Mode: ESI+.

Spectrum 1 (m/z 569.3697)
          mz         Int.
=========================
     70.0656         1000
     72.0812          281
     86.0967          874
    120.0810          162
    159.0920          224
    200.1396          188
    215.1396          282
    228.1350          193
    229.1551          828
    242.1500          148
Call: C27H49N6O7+; most likely C27H48N6O7 as [M+H]+. No structure assigned. (p = 0.84). Elutes at 2.7 min.
Peak formulas, by exact mass: m/z 70.0656 C4H8N+; m/z 72.0812 C4H10N+; m/z 86.0967 C5H12N+; m/z 159.0920 C10H11N2+; m/z 200.1396 C9H18N3O2+; m/z 215.1396 C10H19N2O3+; m/z 228.1350 C10H18N3O3+; m/z 229.1551 C11H21N2O3+; m/z 242.1500 C11H20N3O3+

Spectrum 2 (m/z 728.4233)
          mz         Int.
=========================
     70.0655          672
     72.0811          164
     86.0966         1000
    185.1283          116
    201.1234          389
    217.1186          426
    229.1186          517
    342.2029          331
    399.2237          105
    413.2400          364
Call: By mass alone: 86.0966 C5H12N+, 72.0811 C4H10N+, 70.0655 C4H8N+. Often a marker: 86.0966 (leucine or isoleucine immonium), 70.0655 (proline immonium); isomers are possible. Formula: undetermined. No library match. Elutes at 2.7 min.

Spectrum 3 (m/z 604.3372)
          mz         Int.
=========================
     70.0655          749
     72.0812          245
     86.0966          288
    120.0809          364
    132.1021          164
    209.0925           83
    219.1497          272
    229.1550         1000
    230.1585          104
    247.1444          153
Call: C30H46N5O8+; most likely C30H45N5O8 as [M+H]+. No structure assigned. Likely class: Polypeptides. (p = 0.89). Elutes at 2.7 min.
Peak formulas, by exact mass: m/z 70.0655 C4H8N+; m/z 72.0812 C4H10N+; m/z 86.0966 C5H12N+; m/z 132.1021 C6H14NO2+; m/z 209.0925 C10H13N2O3+; m/z 219.1497 C13H19N2O+; m/z 229.1550 C11H21N2O3+; m/z 247.1444 C14H19N2O2+

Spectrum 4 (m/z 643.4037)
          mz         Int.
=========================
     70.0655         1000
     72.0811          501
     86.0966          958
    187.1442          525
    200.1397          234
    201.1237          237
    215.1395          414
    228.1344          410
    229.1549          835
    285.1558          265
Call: C30H55N6O9+; most likely C30H54N6O9 as [M+H]+. No structure assigned. (p = 0.79). Elutes at 2.6 min.
Peak formulas, by exact mass: m/z 70.0655 C4H8N+; m/z 72.0811 C4H10N+; m/z 86.0966 C5H12N+; m/z 187.1442 C9H19N2O2+; m/z 200.1397 C9H18N3O2+; m/z 201.1237 C9H17N2O3+; m/z 215.1395 C10H19N2O3+; m/z 228.1344 C10H18N3O3+; m/z 229.1549 C11H21N2O3+

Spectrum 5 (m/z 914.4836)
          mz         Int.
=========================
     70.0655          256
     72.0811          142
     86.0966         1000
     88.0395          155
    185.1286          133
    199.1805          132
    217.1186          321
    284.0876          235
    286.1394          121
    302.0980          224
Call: Tentative composition C40H68N9O15+. (p = 0.78). Elutes at 2.7 min.
Peak formulas, by exact mass: m/z 70.0655 C4H8N+; m/z 72.0811 C4H10N+; m/z 86.0966 C5H12N+; m/z 88.0395 C3H6NO2+; m/z 185.1286 C9H17N2O2+; m/z 199.1805 C11H23N2O+; m/z 217.1186 C9H17N2O4+; m/z 284.0876 C11H14N3O6+; m/z 286.1394 C12H20N3O5+

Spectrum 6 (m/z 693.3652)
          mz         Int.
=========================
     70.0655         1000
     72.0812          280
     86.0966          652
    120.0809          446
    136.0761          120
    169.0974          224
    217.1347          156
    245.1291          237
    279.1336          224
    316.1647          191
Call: By mass alone: 169.0974 C8H13N2O2+, 136.0761 C8H10NO+, 86.0966 C5H12N+, 72.0812 C4H10N+, 70.0655 C4H8N+. Often a marker: 86.0966 (leucine or isoleucine immonium), 70.0655 (proline immonium); isomers are possible. Formula: undetermined. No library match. Elutes at 2.7 min.

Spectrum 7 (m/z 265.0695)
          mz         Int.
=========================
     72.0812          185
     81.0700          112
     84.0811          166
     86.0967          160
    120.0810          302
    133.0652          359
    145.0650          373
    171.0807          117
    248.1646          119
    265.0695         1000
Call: Composition C12H10N4NaO2+; not identified further. This ion alone may not settle the call. Elutes at 2.7 min.

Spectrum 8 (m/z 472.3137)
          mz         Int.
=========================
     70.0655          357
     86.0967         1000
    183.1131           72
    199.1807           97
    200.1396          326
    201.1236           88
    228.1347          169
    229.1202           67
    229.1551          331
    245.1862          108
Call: C22H42N5O6+; most likely C22H41N5O6 as [M+H]+. No structure assigned. (p = 0.89). Elutes at 2.8 min.
Peak formulas, by exact mass: m/z 70.0655 C4H8N+; m/z 86.0967 C5H12N+; m/z 183.1131 C9H15N2O2+; m/z 199.1807 C11H23N2O+; m/z 200.1396 C9H18N3O2+; m/z 201.1236 C9H17N2O3+; m/z 228.1347 C10H18N3O3+; m/z 229.1551 C11H21N2O3+; m/z 245.1862 C12H25N2O3+

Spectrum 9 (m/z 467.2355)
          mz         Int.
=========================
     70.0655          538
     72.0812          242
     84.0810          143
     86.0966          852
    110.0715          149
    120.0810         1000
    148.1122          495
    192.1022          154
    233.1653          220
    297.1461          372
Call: C22H35N4O5S+; most likely C22H34N4O5S as [M+H]+. No structure assigned. (p = 0.80). Elutes at 2.8 min.
Peak formulas, by exact mass: m/z 70.0655 C4H8N+; m/z 72.0812 C4H10N+; m/z 84.0810 C5H10N+; m/z 86.0966 C5H12N+; m/z 110.0715 C5H8N3+; m/z 148.1122 C10H14N+; m/z 192.1022 C11H14NO2+; m/z 233.1653 C14H21N2O+; m/z 297.1461 C14H21N2O5+

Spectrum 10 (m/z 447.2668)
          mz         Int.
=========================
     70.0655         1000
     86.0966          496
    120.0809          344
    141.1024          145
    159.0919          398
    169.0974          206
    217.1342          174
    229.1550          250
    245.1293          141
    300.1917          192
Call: By mass alone: 169.0974 C8H13N2O2+, 159.0919 C10H11N2+, 141.1024 C7H13N2O+, 86.0966 C5H12N+, 70.0655 C4H8N+. Often a marker: 159.0919 (tryptophan immonium), 86.0966 (leucine or isoleucine immonium), 70.0655 (proline immonium); isomers are possible. Formula candidates: C25H39N2O3S+ 0.25. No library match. Elutes at 2.7 min.

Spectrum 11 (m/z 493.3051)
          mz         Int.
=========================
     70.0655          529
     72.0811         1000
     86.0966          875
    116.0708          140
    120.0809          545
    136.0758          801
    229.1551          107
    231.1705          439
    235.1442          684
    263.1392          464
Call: Tentative composition C22H45N4O6S+. This ion alone may not settle the call. (p = 0.63). Elutes at 2.6 min.
Peak formulas, by exact mass: m/z 70.0655 C4H8N+; m/z 72.0811 C4H10N+; m/z 86.0966 C5H12N+; m/z 116.0708 C5H10NO2+; m/z 136.0758 C8H10NO+; m/z 229.1551 C11H21N2O3+; m/z 231.1705 C11H23N2O3+; m/z 235.1442 C13H19N2O2+; m/z 263.1392 C14H19N2O3+

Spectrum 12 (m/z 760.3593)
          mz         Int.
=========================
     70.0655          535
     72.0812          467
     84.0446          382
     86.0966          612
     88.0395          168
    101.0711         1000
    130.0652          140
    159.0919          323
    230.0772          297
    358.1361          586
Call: By mass alone: 159.0919 C10H11N2+, 130.0652 C9H8N+, 101.0711 C4H9N2O+, 88.0395 C3H6NO2+, 86.0966 C5H12N+, 84.0446 C4H6NO+, 72.0812 C4H10N+, 70.0655 C4H8N+. Often a marker: 159.0919 (tryptophan immonium), 84.0446 (glutamate or glutamine fragment), 70.0655 (proline immonium); isomers are possible. Formula: undetermined. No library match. Elutes at 2.6 min.

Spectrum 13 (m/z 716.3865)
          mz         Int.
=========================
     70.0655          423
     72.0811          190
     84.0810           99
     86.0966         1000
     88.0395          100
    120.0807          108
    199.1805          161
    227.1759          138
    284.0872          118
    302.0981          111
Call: By mass alone: 88.0395 C3H6NO2+, 86.0966 C5H12N+, 84.0810 C5H10N+, 72.0811 C4H10N+, 70.0655 C4H8N+. Often a marker: 86.0966 (leucine or isoleucine immonium), 70.0655 (proline immonium); isomers are possible. Formula: undetermined. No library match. Elutes at 2.7 min.

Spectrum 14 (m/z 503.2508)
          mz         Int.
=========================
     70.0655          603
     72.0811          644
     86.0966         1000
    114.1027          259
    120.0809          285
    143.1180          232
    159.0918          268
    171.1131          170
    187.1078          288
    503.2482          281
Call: C25H35N4O7+; most likely C25H34N4O7 as [M+H]+. No structure assigned. A better scan would help confirm this. (p = 0.88). Elutes at 2.6 min.
Peak formulas, by exact mass: m/z 70.0655 C4H8N+; m/z 72.0811 C4H10N+; m/z 86.0966 C5H12N+; m/z 114.1027 C5H12N3+; m/z 143.1180 C7H15N2O+; m/z 159.0918 C10H11N2+; m/z 171.1131 C8H15N2O2+; m/z 187.1078 C8H15N2O3+; m/z 503.2482 C25H35N4O7+ precursor

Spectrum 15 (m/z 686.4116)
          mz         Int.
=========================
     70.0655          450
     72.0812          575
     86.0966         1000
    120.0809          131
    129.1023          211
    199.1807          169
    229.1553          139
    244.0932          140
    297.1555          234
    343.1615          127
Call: By mass alone: 129.1023 C6H13N2O+, 86.0966 C5H12N+, 72.0812 C4H10N+, 70.0655 C4H8N+. Often a marker: 86.0966 (leucine or isoleucine immonium), 70.0655 (proline immonium); isomers are possible. Formula: undetermined. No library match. Elutes at 2.8 min.

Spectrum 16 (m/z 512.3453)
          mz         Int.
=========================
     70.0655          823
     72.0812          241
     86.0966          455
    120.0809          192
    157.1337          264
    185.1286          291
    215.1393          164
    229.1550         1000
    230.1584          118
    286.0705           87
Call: Tentative composition C25H46N5O6+. (p = 0.59). Elutes at 2.7 min.
Peak formulas, by exact mass: m/z 70.0655 C4H8N+; m/z 72.0812 C4H10N+; m/z 86.0966 C5H12N+; m/z 157.1337 C8H17N2O+; m/z 185.1286 C9H17N2O2+; m/z 215.1393 C10H19N2O3+; m/z 229.1550 C11H21N2O3+

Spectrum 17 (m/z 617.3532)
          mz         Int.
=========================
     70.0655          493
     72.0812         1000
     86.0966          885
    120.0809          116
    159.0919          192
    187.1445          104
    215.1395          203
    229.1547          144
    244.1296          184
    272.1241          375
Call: By mass alone: 159.0919 C10H11N2+, 86.0966 C5H12N+, 72.0812 C4H10N+, 70.0655 C4H8N+. Often a marker: 159.0919 (tryptophan immonium), 86.0966 (leucine or isoleucine immonium), 70.0655 (proline immonium); isomers are possible. Formula: undetermined. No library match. Elutes at 2.7 min.

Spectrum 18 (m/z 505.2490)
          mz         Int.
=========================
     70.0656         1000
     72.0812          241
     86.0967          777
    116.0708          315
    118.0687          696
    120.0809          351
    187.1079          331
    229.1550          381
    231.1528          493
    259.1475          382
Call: By mass alone: 116.0708 C5H10NO2+, 86.0967 C5H12N+, 72.0812 C4H10N+, 70.0656 C4H8N+. Often a marker: 86.0967 (leucine or isoleucine immonium), 70.0656 (proline immonium); isomers are possible. Formula: undetermined. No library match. Elutes at 2.6 min.

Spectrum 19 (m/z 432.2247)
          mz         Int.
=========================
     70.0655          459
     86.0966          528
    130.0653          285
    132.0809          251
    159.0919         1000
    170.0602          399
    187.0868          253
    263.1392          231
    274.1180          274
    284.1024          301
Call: [M+H]+ of C21H29N5O5; a weak lead is CCC(C)C(NC(=O)C(CC(N)=O)NC(=O)C(N)Cc1c[nH]c2ccccc12)C(=O)O or something close to it. Likely class: Polypeptides. (p = 0.51). Elutes at 2.6 min.
Peak formulas, by exact mass: m/z 70.0655 C4H8N+; m/z 86.0966 C5H12N+; m/z 130.0653 C9H8N+; m/z 132.0809 C9H10N+; m/z 159.0919 C10H11N2+; m/z 170.0602 C11H8NO+; m/z 187.0868 C11H11N2O+; m/z 263.1392 C14H19N2O3+; m/z 274.1180 C14H16N3O3+; m/z 284.1024 C15H14N3O3+

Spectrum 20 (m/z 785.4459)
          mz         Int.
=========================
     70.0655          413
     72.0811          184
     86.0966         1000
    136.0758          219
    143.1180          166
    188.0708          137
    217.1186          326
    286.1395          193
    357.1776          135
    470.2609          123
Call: By mass alone: 143.1180 C7H15N2O+, 136.0758 C8H10NO+, 86.0966 C5H12N+, 72.0811 C4H10N+, 70.0655 C4H8N+. Often a marker: 136.0758 (tyrosine immonium), 86.0966 (leucine or isoleucine immonium), 70.0655 (proline immonium); isomers are possible. Formula: undetermined. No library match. Elutes at 2.7 min.

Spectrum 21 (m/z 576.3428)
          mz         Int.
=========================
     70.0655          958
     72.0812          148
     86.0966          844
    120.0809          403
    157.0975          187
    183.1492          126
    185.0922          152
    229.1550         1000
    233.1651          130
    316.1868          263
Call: [M+H]+ of C29H45N5O7; a weak lead is CCC(C)C(NC(=O)C(CO)NC(=O)C1CCCN1C(=O)C(CC(C)C)NC(=O)C(N)Cc1ccccc1)C(=O)O or something close to it. Likely class: Polypeptides. (p = 0.52). Elutes at 2.8 min.
Peak formulas, by exact mass: m/z 70.0655 C4H8N+; m/z 72.0812 C4H10N+; m/z 86.0966 C5H12N+; m/z 157.0975 C7H13N2O2+; m/z 183.1492 C10H19N2O+; m/z 185.0922 C8H13N2O3+; m/z 229.1550 C11H21N2O3+; m/z 233.1651 C14H21N2O+; m/z 316.1868 C14H26N3O5+

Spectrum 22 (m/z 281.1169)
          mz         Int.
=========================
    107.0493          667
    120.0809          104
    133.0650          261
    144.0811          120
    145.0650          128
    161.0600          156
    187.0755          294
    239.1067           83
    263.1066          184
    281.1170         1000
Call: Mass differences fit H2O to 263.1066, C2H2O to 239.1067. By mass alone: 144.0811 C10H10N+, 107.0493 C7H7O+. Formula: undetermined. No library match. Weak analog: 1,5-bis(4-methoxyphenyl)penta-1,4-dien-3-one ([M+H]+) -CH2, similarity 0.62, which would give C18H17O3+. Elutes at 2.8 min.

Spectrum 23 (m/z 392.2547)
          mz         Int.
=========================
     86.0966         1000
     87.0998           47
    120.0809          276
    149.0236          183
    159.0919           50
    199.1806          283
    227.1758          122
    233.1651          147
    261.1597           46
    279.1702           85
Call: [M+H]+ of C21H33N3O4; a weak lead is Leu-Leu-Phe, CC(C)CC(N)C(=O)NC(CC(C)C)C(=O)NC(Cc1ccccc1)C(=O)O or something close to it. Likely class: Polypeptides. (p = 0.52). Elutes at 2.8 min.
Peak formulas, by exact mass: m/z 86.0966 C5H12N+; m/z 149.0236 C8H5O3+; m/z 159.0919 C10H11N2+; m/z 199.1806 C11H23N2O+; m/z 227.1758 C12H23N2O2+; m/z 233.1651 C14H21N2O+; m/z 261.1597 C15H21N2O2+; m/z 279.1702 C15H23N2O3+
Possible structures for C21H33N3O4 [M+H]+ (probability): Leu-Leu-Phe, CC(C)CC(N)C(=O)NC(CC(C)C)C(=O)NC(Cc1ccccc1)C(=O)O (23%); Leu-Ile-Phe, CCC(C)C(NC(=O)C(N)CC(C)C)C(=O)NC(Cc1ccccc1)C(=O)O (10%); Ile-Leu-Phe, CCC(C)C(N)C(=O)NC(CC(C)C)C(=O)NC(Cc1ccccc1)C(=O)O (6%); Ile-Ile-Phe, CCC(C)C(N)C(=O)NC(C(=O)NC(Cc1ccccc1)C(=O)O)C(C)CC (6%); not listed (55%)

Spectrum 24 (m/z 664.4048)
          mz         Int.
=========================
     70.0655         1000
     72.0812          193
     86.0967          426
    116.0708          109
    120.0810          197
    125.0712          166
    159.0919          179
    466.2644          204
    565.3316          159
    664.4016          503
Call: By mass alone: 159.0919 C10H11N2+, 125.0712 C6H9N2O+, 116.0708 C5H10NO2+, 86.0967 C5H12N+, 72.0812 C4H10N+, 70.0655 C4H8N+. Often a marker: 159.0919 (tryptophan immonium), 86.0967 (leucine or isoleucine immonium), 70.0655 (proline immonium); isomers are possible. Formula: undetermined. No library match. Elutes at 2.8 min.

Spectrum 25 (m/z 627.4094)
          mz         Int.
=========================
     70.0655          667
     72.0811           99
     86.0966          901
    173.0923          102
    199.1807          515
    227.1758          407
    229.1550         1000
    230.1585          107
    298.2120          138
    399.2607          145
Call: Tentative composition C30H55N6O8+. (p = 0.56). Elutes at 2.6 min.
Peak formulas, by exact mass: m/z 70.0655 C4H8N+; m/z 72.0811 C4H10N+; m/z 86.0966 C5H12N+; m/z 173.0923 C7H13N2O3+; m/z 199.1807 C11H23N2O+; m/z 227.1758 C12H23N2O2+; m/z 229.1550 C11H21N2O3+; m/z 298.2120 C15H28N3O3+; m/z 399.2607 C19H35N4O5+

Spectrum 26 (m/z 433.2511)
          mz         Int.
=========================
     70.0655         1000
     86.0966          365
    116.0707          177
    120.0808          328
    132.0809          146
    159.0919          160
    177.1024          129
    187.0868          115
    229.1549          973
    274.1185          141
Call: By mass alone: 159.0919 C10H11N2+, 132.0809 C9H10N+, 116.0707 C5H10NO2+, 86.0966 C5H12N+, 70.0655 C4H8N+. Often a marker: 159.0919 (tryptophan immonium), 86.0966 (leucine or isoleucine immonium), 70.0655 (proline immonium); isomers are possible. Formula candidates: C24H37N2O3S+ 0.28. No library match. Elutes at 2.7 min.

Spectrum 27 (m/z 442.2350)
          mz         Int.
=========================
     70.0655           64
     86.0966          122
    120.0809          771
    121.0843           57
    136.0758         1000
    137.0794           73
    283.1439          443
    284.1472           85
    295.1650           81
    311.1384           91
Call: C24H32N3O5+; most likely C24H31N3O5 as [M+H]+. No structure assigned. Likely class: Carboxylic acids and derivatives. (p = 1.00). Elutes at 2.8 min.
Peak formulas, by exact mass: m/z 70.0655 C4H8N+; m/z 86.0966 C5H12N+; m/z 136.0758 C8H10NO+; m/z 283.1439 C17H19N2O2+; m/z 295.1650 C15H23N2O4+; m/z 311.1384 C18H19N2O3+
Possible structures for C24H31N3O5 [M+H]+ (probability): Tyr-Phe-Leu, CC(C)CC(NC(=O)C(Cc1ccccc1)NC(=O)C(N)Cc1ccc(O)cc1)C(=O)O (9%); Phe-Tyr-Leu, CC(C)CC(NC(=O)C(Cc1ccc(O)cc1)NC(=O)C(N)Cc1ccccc1)C(=O)O (8%); Phe-Tyr-Ile, CCC(C)C(NC(=O)C(Cc1ccc(O)cc1)NC(=O)C(N)Cc1ccccc1)C(=O)O (6%); Tyr-Phe-Ile, CCC(C)C(NC(=O)C(Cc1ccccc1)NC(=O)C(N)Cc1ccc(O)cc1)C(=O)O (4%); not listed (73%)

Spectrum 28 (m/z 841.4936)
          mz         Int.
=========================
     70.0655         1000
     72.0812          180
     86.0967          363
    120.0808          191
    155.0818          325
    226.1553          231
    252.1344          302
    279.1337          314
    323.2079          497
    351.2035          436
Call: By mass alone: 155.0818 C7H11N2O2+, 86.0967 C5H12N+, 72.0812 C4H10N+, 70.0655 C4H8N+. Often a marker: 86.0967 (leucine or isoleucine immonium), 70.0655 (proline immonium); isomers are possible. Formula: undetermined. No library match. Elutes at 2.8 min.

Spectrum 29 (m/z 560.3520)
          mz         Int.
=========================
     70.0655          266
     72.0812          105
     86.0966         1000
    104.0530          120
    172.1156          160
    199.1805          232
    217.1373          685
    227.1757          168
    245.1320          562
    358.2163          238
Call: By mass alone: 86.0966 C5H12N+, 72.0812 C4H10N+, 70.0655 C4H8N+. Often a marker: 86.0966 (leucine or isoleucine immonium), 70.0655 (proline immonium); isomers are possible. Formula candidates: C31H50N3O4S+ 0.09. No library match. Elutes at 2.8 min.

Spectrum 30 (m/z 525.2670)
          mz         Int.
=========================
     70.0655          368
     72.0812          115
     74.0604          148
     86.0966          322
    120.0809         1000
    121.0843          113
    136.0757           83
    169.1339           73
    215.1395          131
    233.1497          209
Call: By mass alone: 169.1339 C9H17N2O+, 136.0757 C8H10NO+, 86.0966 C5H12N+, 74.0604 C3H8NO+, 72.0812 C4H10N+, 70.0655 C4H8N+. Often a marker: 86.0966 (leucine or isoleucine immonium), 70.0655 (proline immonium); isomers are possible. Formula candidates: C22H41N2O12+ 0.11. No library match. Elutes at 2.6 min.

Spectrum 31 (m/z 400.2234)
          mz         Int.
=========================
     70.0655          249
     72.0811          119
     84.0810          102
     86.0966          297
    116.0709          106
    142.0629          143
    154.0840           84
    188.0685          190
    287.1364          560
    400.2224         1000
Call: Tentative composition C22H30N3O4+. This ion alone may not settle the call. (p = 0.64). Elutes at 2.7 min.
Peak formulas, by exact mass: m/z 70.0655 C4H8N+; m/z 72.0811 C4H10N+; m/z 84.0810 C5H10N+; m/z 86.0966 C5H12N+; m/z 116.0709 C5H10NO2+; m/z 400.2224 C22H30N3O4+ precursor

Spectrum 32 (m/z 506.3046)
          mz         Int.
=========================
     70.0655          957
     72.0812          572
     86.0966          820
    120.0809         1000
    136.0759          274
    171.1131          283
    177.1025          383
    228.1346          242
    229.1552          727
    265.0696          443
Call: By mass alone: 171.1131 C8H15N2O2+, 136.0759 C8H10NO+, 86.0966 C5H12N+, 72.0812 C4H10N+, 70.0655 C4H8N+. Often a marker: 136.0759 (tyrosine immonium), 86.0966 (leucine or isoleucine immonium), 70.0655 (proline immonium); isomers are possible. Formula candidates: C27H44N3O4S+ 0.43. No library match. Elutes at 2.7 min.

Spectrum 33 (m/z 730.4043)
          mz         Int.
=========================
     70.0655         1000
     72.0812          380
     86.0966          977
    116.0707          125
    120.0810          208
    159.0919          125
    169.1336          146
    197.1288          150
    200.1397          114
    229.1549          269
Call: By mass alone: 159.0919 C10H11N2+, 116.0707 C5H10NO2+, 86.0966 C5H12N+, 72.0812 C4H10N+, 70.0655 C4H8N+. Often a marker: 86.0966 (leucine or isoleucine immonium), 70.0655 (proline immonium); isomers are possible. Formula: undetermined. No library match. Elutes at 2.6 min.

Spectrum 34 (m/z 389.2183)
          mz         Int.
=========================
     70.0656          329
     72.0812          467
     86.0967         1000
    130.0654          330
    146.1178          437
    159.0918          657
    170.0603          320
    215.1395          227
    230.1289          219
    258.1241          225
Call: [M+H]+ of C20H28N4O4; a weak lead is CCC(C)C(NC(=O)C(C)NC(=O)C(N)Cc1c[nH]c2ccccc12)C(=O)O or something close to it. (p = 0.52). Elutes at 2.7 min.
Peak formulas, by exact mass: m/z 70.0656 C4H8N+; m/z 72.0812 C4H10N+; m/z 86.0967 C5H12N+; m/z 130.0654 C9H8N+; m/z 146.1178 C7H16NO2+; m/z 159.0918 C10H11N2+; m/z 170.0603 C11H8NO+; m/z 215.1395 C10H19N2O3+; m/z 230.1289 C13H16N3O+; m/z 258.1241 C14H16N3O2+
Possible structures for C20H28N4O4 [M+H]+ (probability): CCC(C)C(NC(=O)C(C)NC(=O)C(N)Cc1c[nH]c2ccccc12)C(=O)O (40%); CC(C)CC(NC(=O)C(C)NC(=O)C(N)Cc1c[nH]c2ccccc12)C(=O)O (6%); not listed (54%)

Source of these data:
Organism: Mus musculus
Acquired on: QExactive
Preparation in this study: Fecal pellets dried, homogenized, extracted with 50% methanol, resuspended in 50:50 methanol/water. UHPLC Kinetex C18 with water/acetonitrile 0.1% formic acid gradient, Q Exactive, positive mode, data-dependent MS2.
Material: feces
Strain: DBA/2J
Time: 2 weeks
Title: Mouse Paroxetine administration
Tags: fecal metabolome, paroxetine, mouse
MassIVE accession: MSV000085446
